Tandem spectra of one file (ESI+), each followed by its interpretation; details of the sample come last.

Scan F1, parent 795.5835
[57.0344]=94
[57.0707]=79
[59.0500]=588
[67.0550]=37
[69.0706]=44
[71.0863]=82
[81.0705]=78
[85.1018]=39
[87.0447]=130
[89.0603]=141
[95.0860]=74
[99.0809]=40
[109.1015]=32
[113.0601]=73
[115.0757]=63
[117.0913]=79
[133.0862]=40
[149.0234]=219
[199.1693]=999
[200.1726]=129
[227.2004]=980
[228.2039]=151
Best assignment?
Small ions: 117.0913 C6H13O2+, 115.0757 C6H11O2+, 113.0601 C6H9O2+, 95.0860 C7H11+, 89.0603 C4H9O2+, 87.0447 C4H7O2+, 81.0705 C6H9+, 71.0863 C5H11+, 59.0500 C3H7O+, 57.0707 C4H9+, 57.0344 C3H5O+. Retention 2451 s.

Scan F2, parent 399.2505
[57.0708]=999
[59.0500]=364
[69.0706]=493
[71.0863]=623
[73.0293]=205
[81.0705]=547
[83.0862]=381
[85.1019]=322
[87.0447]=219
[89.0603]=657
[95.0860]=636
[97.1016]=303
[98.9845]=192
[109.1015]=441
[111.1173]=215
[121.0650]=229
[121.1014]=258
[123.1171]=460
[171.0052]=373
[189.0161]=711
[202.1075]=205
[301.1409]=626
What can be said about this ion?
Small ions: 123.1171 C9H15+, 121.1014 C9H13+, 121.0650 C8H9O+, 111.1173 C8H15+, 109.1015 C8H13+, 97.1016 C7H13+, 95.0860 C7H11+, 89.0603 C4H9O2+, 87.0447 C4H7O2+, 85.1019 C6H13+, 83.0862 C6H11+, 81.0705 C6H9+, 73.0293 C3H5O2+, 71.0863 C5H11+, 69.0706 C5H9+, 59.0500 C3H7O+, 57.0708 C4H9+. Retention 2452 s.

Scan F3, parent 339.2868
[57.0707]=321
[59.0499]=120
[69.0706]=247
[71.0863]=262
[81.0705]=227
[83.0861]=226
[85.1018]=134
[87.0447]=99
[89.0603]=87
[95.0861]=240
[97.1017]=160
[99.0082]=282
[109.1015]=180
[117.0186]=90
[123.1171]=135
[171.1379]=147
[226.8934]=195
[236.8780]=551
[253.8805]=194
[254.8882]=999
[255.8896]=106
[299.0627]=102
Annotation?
Small ions: 123.1171 C9H15+, 109.1015 C8H13+, 99.0082 C4H3O3+, 97.1017 C7H13+, 95.0861 C7H11+, 89.0603 C4H9O2+, 87.0447 C4H7O2+, 85.1018 C6H13+, 83.0861 C6H11+, 81.0705 C6H9+, 71.0863 C5H11+, 69.0706 C5H9+, 59.0499 C3H7O+, 57.0707 C4H9+. Retention 2453 s.

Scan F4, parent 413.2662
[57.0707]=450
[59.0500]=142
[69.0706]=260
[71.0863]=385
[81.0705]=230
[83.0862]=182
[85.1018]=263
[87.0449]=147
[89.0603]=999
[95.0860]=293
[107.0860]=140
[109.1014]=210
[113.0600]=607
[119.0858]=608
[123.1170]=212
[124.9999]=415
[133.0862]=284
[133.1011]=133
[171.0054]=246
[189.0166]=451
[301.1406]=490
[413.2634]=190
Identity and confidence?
Small ions: 123.1170 C9H15+, 119.0858 C9H11+, 113.0600 C6H9O2+, 109.1014 C8H13+, 107.0860 C8H11+, 95.0860 C7H11+, 89.0603 C4H9O2+, 87.0449 C4H7O2+, 85.1018 C6H13+, 83.0862 C6H11+, 81.0705 C6H9+, 71.0863 C5H11+, 69.0706 C5H9+, 59.0500 C3H7O+, 57.0707 C4H9+. Retention 2453 s.

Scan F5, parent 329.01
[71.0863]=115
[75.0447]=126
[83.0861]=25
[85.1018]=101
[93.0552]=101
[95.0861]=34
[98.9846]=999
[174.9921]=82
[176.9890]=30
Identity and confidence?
Small ions: 93.0552 C3H9O3+, 85.1018 C6H13+, 75.0447 C3H7O2+, 71.0863 C5H11+. Retention 2453 s.

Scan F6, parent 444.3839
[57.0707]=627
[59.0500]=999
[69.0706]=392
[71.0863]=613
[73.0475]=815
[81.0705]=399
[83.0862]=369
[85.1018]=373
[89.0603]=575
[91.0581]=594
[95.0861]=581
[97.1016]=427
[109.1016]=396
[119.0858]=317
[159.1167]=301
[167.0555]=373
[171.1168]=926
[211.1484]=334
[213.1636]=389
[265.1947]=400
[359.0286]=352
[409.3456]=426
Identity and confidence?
Small ions: 119.0858 C9H11+, 109.1016 C8H13+, 97.1016 C7H13+, 95.0861 C7H11+, 89.0603 C4H9O2+, 85.1018 C6H13+, 83.0862 C6H11+, 81.0705 C6H9+, 71.0863 C5H11+, 69.0706 C5H9+, 59.0500 C3H7O+, 57.0707 C4H9+. Retention 2455 s.

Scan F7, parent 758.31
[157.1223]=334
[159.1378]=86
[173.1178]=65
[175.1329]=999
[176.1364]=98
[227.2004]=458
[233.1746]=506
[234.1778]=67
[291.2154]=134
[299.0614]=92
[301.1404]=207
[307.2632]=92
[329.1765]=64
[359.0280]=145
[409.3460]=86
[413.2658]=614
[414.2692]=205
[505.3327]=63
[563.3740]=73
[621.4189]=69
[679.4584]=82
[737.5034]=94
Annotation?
Unassigned. Retention 2459 s.

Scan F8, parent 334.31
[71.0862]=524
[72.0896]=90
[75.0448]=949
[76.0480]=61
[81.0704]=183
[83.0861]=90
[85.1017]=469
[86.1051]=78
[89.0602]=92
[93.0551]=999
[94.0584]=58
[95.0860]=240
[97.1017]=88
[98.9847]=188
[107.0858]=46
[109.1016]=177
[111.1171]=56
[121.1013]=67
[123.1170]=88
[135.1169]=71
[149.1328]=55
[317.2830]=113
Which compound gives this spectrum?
Small ions: 149.1328 C11H17+, 135.1169 C10H15+, 123.1170 C9H15+, 121.1013 C9H13+, 111.1171 C8H15+, 109.1016 C8H13+, 97.1017 C7H13+, 95.0860 C7H11+, 93.0551 C3H9O3+, 89.0602 C4H9O2+, 85.1017 C6H13+, 83.0861 C6H11+, 81.0704 C6H9+, 75.0448 C3H7O2+, 71.0862 C5H11+. Retention 2459 s.

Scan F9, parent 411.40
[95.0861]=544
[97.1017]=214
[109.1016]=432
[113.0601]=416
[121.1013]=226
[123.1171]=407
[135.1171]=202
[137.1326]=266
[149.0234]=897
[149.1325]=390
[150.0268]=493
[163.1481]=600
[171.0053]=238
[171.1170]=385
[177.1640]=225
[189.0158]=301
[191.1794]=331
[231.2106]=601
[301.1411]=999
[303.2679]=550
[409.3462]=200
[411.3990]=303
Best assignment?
Small ions: 135.1171 C10H15+, 123.1171 C9H15+, 121.1013 C9H13+, 113.0601 C6H9O2+, 109.1016 C8H13+, 97.1017 C7H13+, 95.0861 C7H11+. Retention 2460 s.

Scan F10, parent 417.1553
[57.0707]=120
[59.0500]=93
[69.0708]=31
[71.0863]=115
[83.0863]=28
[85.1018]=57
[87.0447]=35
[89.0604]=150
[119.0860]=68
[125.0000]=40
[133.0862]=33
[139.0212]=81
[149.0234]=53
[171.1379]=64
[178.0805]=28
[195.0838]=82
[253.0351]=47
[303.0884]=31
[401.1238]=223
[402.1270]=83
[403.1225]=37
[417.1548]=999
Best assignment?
Small ions: 119.0860 C9H11+, 89.0604 C4H9O2+, 87.0447 C4H7O2+, 85.1018 C6H13+, 83.0863 C6H11+, 71.0863 C5H11+, 69.0708 C5H9+, 59.0500 C3H7O+, 57.0707 C4H9+. Retention 2461 s.

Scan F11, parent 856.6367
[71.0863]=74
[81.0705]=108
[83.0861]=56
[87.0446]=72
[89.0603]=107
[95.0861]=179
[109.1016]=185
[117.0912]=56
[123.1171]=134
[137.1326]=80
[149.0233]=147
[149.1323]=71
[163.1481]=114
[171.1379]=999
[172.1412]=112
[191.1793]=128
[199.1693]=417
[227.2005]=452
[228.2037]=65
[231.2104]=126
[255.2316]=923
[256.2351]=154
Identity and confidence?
Small ions: 123.1171 C9H15+, 109.1016 C8H13+, 95.0861 C7H11+, 89.0603 C4H9O2+, 87.0446 C4H7O2+, 83.0861 C6H11+, 81.0705 C6H9+, 71.0863 C5H11+. Retention 2465 s.

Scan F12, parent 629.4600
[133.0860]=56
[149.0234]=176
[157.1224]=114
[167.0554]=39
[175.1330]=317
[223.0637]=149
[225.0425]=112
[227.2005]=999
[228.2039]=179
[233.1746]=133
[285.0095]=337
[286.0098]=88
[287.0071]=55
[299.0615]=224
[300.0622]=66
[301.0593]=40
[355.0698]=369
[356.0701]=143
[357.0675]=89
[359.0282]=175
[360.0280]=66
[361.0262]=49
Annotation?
Likely siloxane background ion. A better scan would help confirm this. Estimated probability 0.93. Retention 2466 s.

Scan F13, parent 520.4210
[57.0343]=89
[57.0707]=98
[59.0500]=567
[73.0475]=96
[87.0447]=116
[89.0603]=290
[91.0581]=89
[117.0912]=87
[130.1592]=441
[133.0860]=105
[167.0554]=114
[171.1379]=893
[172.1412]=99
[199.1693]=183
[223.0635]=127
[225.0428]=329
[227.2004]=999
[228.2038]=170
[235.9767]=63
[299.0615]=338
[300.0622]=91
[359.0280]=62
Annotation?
Small ions: 130.1592 C8H20N+, 117.0912 C6H13O2+, 89.0603 C4H9O2+, 87.0447 C4H7O2+, 59.0500 C3H7O+, 57.0707 C4H9+, 57.0343 C3H5O+. Retention 2467 s.

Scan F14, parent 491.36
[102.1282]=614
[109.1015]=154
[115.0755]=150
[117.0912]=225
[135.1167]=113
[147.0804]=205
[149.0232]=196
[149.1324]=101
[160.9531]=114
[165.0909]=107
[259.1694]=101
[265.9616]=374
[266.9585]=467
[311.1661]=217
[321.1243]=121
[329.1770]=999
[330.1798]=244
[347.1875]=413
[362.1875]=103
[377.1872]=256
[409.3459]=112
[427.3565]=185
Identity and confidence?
Small ions: 117.0912 C6H13O2+, 115.0755 C6H11O2+, 109.1015 C8H13+, 102.1282 C6H16N+. Retention 2468 s.

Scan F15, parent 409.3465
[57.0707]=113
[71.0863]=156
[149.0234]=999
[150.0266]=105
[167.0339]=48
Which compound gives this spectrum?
Small ions: 71.0863 C5H11+, 57.0707 C4H9+. Retention 2469 s.

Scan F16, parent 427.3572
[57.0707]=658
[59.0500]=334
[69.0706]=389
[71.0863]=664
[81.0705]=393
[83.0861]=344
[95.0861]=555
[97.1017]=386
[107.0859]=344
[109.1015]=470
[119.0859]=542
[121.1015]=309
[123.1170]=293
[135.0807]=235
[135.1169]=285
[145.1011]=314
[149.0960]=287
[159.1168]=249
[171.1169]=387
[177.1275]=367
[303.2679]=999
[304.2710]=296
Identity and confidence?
Small ions: 123.1170 C9H15+, 121.1015 C9H13+, 119.0859 C9H11+, 109.1015 C8H13+, 107.0859 C8H11+, 97.1017 C7H13+, 95.0861 C7H11+, 83.0861 C6H11+, 81.0705 C6H9+, 71.0863 C5H11+, 69.0706 C5H9+, 59.0500 C3H7O+, 57.0707 C4H9+. Retention 2469 s.

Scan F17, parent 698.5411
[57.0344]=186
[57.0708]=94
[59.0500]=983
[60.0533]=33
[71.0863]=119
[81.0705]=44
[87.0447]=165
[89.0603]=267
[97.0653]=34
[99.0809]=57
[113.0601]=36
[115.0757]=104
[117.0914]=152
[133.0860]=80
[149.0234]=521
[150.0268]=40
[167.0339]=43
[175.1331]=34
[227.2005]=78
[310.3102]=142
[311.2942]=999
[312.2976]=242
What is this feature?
Small ions: 117.0914 C6H13O2+, 115.0757 C6H11O2+, 99.0809 C6H11O+, 89.0603 C4H9O2+, 87.0447 C4H7O2+, 71.0863 C5H11+, 59.0500 C3H7O+, 57.0708 C4H9+, 57.0344 C3H5O+. Retention 2471 s.

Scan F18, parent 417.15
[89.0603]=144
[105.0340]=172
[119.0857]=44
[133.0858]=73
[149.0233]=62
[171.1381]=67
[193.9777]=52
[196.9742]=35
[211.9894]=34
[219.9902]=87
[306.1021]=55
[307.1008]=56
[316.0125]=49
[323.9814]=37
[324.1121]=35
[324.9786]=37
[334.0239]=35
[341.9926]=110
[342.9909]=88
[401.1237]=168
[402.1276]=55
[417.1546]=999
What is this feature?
Small ions: 119.0857 C9H11+, 89.0603 C4H9O2+. Retention 2472 s.

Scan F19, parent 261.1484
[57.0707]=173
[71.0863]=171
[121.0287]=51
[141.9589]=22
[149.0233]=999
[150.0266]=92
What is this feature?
Small ions: 71.0863 C5H11+, 57.0707 C4H9+. Retention 2473 s.

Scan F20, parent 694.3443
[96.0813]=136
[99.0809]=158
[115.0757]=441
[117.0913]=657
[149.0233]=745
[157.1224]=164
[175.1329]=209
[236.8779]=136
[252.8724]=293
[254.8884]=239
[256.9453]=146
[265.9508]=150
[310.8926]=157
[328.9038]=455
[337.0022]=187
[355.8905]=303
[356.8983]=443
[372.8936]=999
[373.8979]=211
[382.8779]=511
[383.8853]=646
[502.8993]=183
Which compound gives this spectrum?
Small ions: 117.0913 C6H13O2+, 115.0757 C6H11O2+, 99.0809 C6H11O+, 96.0813 C6H10N+. Retention 2475 s.

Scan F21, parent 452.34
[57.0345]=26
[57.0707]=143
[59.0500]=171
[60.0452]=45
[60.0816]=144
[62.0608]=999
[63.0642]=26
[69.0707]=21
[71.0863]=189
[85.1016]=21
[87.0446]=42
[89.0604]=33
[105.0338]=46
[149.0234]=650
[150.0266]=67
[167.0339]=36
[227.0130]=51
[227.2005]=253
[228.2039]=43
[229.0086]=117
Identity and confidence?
Small ions: 71.0863 C5H11+, 62.0608 C2H8NO+, 60.0816 C3H10N+, 59.0500 C3H7O+, 57.0707 C4H9+. Retention 2475 s.

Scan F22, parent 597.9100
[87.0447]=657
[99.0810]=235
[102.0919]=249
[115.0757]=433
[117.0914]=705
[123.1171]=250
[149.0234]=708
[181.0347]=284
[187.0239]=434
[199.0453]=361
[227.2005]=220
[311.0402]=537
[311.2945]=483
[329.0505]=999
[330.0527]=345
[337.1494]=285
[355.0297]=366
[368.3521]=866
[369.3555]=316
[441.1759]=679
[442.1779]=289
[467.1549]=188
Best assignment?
Small ions: 123.1171 C9H15+, 117.0914 C6H13O2+, 115.0757 C6H11O2+, 102.0919 C5H12NO+, 99.0810 C6H11O+, 87.0447 C4H7O2+. Retention 2478 s.

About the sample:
Species: Theonella swinhoei
Acquired on: Q Exactive
Preparation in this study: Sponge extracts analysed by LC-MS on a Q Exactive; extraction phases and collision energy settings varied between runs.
Title: Theonella swinhoei (white chemotype)
